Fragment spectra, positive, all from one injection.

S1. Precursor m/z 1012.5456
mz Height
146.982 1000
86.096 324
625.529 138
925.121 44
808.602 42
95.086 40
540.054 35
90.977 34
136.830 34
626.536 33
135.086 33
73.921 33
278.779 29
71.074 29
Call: Reads as siloxane background ion. This scan alone may not settle the call. Estimated probability 0.92. Retention 448 s.

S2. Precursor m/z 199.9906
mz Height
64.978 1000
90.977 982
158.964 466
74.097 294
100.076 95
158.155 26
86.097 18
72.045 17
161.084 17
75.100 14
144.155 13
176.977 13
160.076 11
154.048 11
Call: Reads as inorganic or metal-containing ion. Estimated probability 0.80. Retention 457 s.

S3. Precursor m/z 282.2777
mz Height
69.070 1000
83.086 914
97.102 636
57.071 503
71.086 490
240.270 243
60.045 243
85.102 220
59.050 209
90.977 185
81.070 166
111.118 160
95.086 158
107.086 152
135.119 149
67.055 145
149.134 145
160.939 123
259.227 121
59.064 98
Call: Small ions: 95.086 C7H11+, 83.086 C6H11+, 81.070 C6H9+, 71.086 C5H11+, 69.070 C5H9+, 67.055 C5H7+, 60.045 C2H6NO+, 59.050 C3H7O+, 57.071 C4H9+. Tentative formulas, best first: C18H36NO+, score 0.45. Retention 458 s.

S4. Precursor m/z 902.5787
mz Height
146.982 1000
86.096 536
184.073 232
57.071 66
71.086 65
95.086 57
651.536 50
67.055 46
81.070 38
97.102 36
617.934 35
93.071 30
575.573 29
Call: Small ions: 95.086 C7H11+, 86.096 C5H12N+, 71.086 C5H11+, 57.071 C4H9+. Retention 458 s.

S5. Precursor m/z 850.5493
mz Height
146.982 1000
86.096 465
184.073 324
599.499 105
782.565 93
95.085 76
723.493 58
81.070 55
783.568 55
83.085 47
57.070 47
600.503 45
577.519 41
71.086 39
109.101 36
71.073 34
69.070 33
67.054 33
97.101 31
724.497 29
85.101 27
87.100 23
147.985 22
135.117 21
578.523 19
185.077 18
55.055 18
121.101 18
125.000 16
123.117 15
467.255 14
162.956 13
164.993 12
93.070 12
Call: Small ions: 95.085 C7H11+, 86.096 C5H12N+, 81.070 C6H9+. Retention 460 s.

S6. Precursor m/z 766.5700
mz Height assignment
146.982 1000
184.076 775 C12H10NO+
86.097 750 C5H12N+
71.086 428 C5H11+
57.071 378 C4H9+
85.102 274 C6H13+
708.515 102
95.086 98 C7H11+
57.034 88 C3H5O+
83.086 78 C6H11+
547.734 77
197.129 69 C8H22O3P+
69.070 69 C5H9+
68.945 60
76.922 53
Call: Tentative composition C44H81NO7P+. Class: Glycerophospholipids. Estimated probability 0.79. Retention 452 s.

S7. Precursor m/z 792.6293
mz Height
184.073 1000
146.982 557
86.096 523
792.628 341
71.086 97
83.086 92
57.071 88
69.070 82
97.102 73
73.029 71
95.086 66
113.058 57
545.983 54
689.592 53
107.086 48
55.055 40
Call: Small ions: 95.086 C7H11+, 86.096 C5H12N+, 83.086 C6H11+, 73.029 C3H5O2+, 71.086 C5H11+, 69.070 C5H9+, 57.071 C4H9+. Retention 454 s.

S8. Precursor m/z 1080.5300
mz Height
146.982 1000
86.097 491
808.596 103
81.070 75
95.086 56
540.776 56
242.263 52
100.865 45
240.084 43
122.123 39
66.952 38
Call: Small ions: 95.086 C7H11+, 86.097 C5H12N+, 81.070 C6H9+. Retention 445 s.

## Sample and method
Organism or sample type: Homo sapiens
Instrument: Q Exactive
Preparation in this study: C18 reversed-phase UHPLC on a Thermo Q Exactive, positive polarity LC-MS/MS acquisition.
Method: C18 RP-UHPLC, positive mode, Q Exactive
Material: blood plasma
Title: ONR HumanStudy
Tags: Sleep
